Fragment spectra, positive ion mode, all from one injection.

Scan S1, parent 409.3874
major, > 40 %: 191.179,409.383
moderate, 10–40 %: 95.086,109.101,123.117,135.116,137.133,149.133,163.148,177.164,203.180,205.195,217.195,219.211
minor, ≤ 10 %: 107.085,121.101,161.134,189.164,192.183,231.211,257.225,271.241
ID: Ion formula C30H49+; adduct and structure open. This scan alone may not settle the call. Confidence 0.91. It comes off at 18.5 min.

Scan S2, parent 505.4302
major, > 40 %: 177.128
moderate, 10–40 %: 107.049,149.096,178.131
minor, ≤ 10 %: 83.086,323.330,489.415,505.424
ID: Best ion formula, uncertain: C32H57O4+. This scan alone may not settle the call. Confidence 0.62. It comes off at 18.4 min.

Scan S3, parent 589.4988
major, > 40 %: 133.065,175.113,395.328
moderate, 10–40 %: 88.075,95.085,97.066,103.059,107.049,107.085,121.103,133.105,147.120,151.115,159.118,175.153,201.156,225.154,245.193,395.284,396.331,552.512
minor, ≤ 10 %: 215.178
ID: Low-mass fragments fit 97.066 C6H9O+, 88.075 C4H10NO+. No formula scored well. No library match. It comes off at 18.5 min.

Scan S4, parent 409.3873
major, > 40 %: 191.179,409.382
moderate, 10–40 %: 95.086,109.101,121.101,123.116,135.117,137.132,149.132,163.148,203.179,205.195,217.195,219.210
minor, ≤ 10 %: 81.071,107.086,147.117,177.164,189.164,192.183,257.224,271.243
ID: Ion formula C30H49+; adduct and structure open. This scan alone may not settle the call. Confidence 0.93. It comes off at 18.4 min.

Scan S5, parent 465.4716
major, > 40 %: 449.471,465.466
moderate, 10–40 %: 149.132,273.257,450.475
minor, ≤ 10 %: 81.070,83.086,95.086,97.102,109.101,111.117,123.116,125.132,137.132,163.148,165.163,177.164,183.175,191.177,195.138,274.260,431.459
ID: Best ion formula, uncertain: C31H61O2+. This ion alone may not settle the call. It comes off at 18.7 min.

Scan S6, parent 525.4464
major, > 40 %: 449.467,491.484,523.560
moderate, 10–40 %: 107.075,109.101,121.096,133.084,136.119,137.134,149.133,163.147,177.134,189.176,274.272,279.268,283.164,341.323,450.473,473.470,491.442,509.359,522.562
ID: Low-mass fragments fit 137.134 C10H17+. No formula scored well. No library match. It comes off at 18.6 min.

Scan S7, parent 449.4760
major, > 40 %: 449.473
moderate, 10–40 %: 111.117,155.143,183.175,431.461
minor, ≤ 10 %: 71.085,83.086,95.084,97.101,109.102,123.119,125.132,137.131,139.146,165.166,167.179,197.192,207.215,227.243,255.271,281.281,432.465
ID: Best ion formula, uncertain: C31H61O+. Confidence 0.86. It comes off at 18.7 min.
Chance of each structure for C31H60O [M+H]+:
- 0.07 CCCCCCCCC=CCCCCCCCCCCCC(=O)CCCCCCCCC (in silico)
- 0.03 hentriacont-22-en-14-one, CCCCCCCCC=CCCCCCCCC(=O)CCCCCCCCCCCCC
- 0.90 not listed

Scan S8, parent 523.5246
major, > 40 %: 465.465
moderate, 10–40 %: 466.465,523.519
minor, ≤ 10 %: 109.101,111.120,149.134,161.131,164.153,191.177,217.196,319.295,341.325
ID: Best ion formula, uncertain: C33H67N2O2+. This ion alone may not settle the call. Confidence 0.83. It comes off at 18.6 min.

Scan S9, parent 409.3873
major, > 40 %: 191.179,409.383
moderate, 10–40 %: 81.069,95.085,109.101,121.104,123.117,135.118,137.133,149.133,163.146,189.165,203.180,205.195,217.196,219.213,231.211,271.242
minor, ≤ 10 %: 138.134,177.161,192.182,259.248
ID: Ion formula C30H49+; adduct and structure open. This scan alone may not settle the call. Confidence 0.91. It comes off at 18.5 min.

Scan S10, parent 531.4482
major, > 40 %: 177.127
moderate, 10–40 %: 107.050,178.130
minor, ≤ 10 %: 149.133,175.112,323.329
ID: Ranked ion formulas (unconfirmed): C33H59N2O3+ (score 0.13, explains 88%). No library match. It comes off at 18.5 min.

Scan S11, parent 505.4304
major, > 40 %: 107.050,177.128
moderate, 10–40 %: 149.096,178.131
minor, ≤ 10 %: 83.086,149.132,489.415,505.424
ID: Best ion formula, uncertain: C32H57O4+. This scan alone may not settle the call. Confidence 0.62. It comes off at 18.4 min.

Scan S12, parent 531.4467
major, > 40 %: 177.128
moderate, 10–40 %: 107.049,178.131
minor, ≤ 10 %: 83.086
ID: Ranked ion formulas (unconfirmed): C33H59N2O3+ (score 0.09, explains 97%). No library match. It comes off at 18.5 min.

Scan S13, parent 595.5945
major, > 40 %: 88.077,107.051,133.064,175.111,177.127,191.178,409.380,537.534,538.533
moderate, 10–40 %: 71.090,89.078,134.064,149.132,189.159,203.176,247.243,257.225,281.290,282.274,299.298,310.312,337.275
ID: Low-mass fragments fit 88.077 C4H10NO+. No formula scored well. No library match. It comes off at 18.4 min.

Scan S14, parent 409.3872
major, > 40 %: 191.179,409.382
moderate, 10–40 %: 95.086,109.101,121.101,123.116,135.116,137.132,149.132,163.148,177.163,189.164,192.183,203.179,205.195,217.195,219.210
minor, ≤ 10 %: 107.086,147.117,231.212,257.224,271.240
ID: Best ion formula, uncertain: C30H49+. This scan alone may not settle the call. Confidence 0.89. It comes off at 18.4 min.

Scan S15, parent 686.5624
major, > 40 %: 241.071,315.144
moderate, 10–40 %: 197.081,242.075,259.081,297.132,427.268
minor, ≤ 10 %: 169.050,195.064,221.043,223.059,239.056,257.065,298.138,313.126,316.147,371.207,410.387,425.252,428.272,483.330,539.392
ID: Best ion formula, uncertain: C39H76NO8+. Confidence 0.59. It comes off at 18.6 min.

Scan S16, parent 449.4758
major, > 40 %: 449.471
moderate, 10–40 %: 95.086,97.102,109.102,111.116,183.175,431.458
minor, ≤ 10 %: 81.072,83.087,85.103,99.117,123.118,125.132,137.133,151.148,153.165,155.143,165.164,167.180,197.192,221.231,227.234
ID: Best ion formula, uncertain: C31H61O+. Confidence 0.86. It comes off at 18.7 min.
Chance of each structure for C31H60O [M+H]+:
- 0.07 CCCCCCCCC=CCCCCCCCCCCCC(=O)CCCCCCCCC (in silico)
- 0.03 hentriacont-22-en-14-one, CCCCCCCCC=CCCCCCCCC(=O)CCCCCCCCCCCCC
- 0.90 not listed

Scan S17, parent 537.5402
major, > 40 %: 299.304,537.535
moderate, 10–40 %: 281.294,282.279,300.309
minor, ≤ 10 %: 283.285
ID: [M+H]+ of C34H68N2O2; a weak lead is N-[2-(hexadecanoylamino)ethyl]hexadecanamide, CCCCCCCCCCCCCCCC(=O)NCCNC(=O)CCCCCCCCCCCCCCC or something close to it. Confidence 0.66. It comes off at 18.4 min.
Chance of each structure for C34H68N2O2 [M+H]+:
- 0.66 N-[2-(hexadecanoylamino)ethyl]hexadecanamide, CCCCCCCCCCCCCCCC(=O)NCCNC(=O)CCCCCCCCCCCCCCC
- 0.34 not listed

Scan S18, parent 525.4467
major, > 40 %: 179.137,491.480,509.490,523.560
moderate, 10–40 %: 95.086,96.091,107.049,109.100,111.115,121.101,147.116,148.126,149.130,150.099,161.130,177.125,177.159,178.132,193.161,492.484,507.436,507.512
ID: Neutral losses: H2O to 507.436. Low-mass fragments fit 95.086 C7H11+. No formula scored well. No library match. It comes off at 18.3 min.

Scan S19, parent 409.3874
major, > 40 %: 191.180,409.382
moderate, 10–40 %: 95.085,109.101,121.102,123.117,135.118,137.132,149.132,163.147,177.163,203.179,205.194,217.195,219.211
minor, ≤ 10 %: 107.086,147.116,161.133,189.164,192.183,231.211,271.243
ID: Best ion formula, uncertain: C30H49+. This scan alone may not settle the call. Confidence 0.88. It comes off at 18.5 min.

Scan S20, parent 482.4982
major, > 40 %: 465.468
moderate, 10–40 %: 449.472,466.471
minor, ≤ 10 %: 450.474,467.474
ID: Ion C31H64NO2+, likely [M+NH4]+ of C31H60O2; structure open. Confidence 0.77. It comes off at 18.7 min.
Chance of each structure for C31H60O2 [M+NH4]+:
- 0.08 12,14-Hentriacontanedione, CCCCCCCCCCCCCCCCCC(=O)CC(=O)CCCCCCCCCCC
- 0.05 hentriacontane-2,20-dione, CCCCCCCCCCCC(=O)CCCCCCCCCCCCCCCCCC(C)=O
- 0.03 hentriacontane-2,18-dione, CCCCCCCCCCCCCC(=O)CCCCCCCCCCCCCCCC(C)=O
- 0.84 not listed

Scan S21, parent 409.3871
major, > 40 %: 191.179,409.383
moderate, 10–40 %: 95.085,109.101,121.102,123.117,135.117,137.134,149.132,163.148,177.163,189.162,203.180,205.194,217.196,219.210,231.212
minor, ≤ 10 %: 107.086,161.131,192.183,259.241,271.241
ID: Best ion formula, uncertain: C30H49+. This scan alone may not settle the call. Confidence 0.88. It comes off at 18.5 min.

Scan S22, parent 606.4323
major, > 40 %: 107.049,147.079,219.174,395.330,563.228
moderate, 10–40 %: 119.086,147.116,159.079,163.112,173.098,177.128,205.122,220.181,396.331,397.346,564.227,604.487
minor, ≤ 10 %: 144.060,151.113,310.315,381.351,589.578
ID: Ranked ion formulas (unconfirmed): C42H56NO2+ (score 0.15, explains 74%). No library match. It comes off at 18.5 min.

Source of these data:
Source: Euphorbia hyssopifolia
Instrument: Maxis II q-TOF
Preparation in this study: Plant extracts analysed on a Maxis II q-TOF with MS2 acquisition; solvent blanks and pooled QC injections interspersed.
Sample: material: stem
Project: Various plant parts
Tags: Euphorbia, LC-MS
